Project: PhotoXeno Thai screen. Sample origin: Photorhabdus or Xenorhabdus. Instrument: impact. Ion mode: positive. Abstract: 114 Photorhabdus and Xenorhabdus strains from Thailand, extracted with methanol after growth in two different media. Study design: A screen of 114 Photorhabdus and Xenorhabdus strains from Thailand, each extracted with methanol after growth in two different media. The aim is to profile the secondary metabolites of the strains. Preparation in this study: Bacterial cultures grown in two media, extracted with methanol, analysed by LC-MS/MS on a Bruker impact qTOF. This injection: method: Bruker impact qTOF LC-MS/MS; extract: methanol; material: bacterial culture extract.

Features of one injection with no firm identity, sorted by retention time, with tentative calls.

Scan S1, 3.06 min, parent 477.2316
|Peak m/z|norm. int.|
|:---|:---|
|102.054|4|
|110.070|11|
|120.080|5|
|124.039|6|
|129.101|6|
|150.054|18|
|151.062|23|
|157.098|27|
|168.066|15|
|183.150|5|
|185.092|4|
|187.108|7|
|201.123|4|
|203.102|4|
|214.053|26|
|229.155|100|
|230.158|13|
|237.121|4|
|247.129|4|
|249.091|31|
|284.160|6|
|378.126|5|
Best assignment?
Ion C20H37N4O7S+, likely [M+H]+ of C20H36N4O7S; structure open.
Chance of each structure for C20H36N4O7S [M+H]+: CCC(C)C(NC(=O)C1CCCN1C(=O)C(CCS(C)=O)NC(=O)C(N)C(C)O)C(=O)O (in silico): 0.08 | CC(C)CC(NC(=O)C1CCCN1C(=O)C(CCS(C)=O)NC(=O)C(N)C(C)O)C(=O)O (in silico): 0.03 | other: 0.89
Peak assignments: m/z 214.053 C9H12NO3S+ | m/z 203.102 C8H15N2O4+ | m/z 201.123 C9H17N2O3+ | m/z 187.108 C8H15N2O3+ | m/z 185.092 C8H13N2O3+ | m/z 168.066 C8H10NO3+ | m/z 157.098 C7H13N2O2+ | m/z 150.054 C8H8NO2+ | m/z 124.039 C6H6NO2+ | m/z 110.070 C5H8N3+

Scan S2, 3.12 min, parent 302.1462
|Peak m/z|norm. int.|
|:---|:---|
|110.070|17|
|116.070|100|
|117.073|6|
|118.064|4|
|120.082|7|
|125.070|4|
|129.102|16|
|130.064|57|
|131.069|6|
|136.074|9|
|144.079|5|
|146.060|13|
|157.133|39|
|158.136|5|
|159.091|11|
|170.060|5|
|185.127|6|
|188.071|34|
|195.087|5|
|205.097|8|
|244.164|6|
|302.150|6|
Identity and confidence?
Candidate ion formulas, none certain: C16H20N3O3+, score 0.12. By mass alone: 116.070 C5H10NO2+.

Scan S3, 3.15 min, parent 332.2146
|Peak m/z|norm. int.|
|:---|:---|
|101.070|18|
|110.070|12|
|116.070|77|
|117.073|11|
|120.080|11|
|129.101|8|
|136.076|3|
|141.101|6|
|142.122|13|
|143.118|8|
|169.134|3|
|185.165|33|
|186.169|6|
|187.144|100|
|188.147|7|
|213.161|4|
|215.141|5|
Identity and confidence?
Candidate ion formulas, none certain: C15H30N3O5+, score 0.14. By mass alone: 116.070 C5H10NO2+, 101.070 C4H9N2O+.
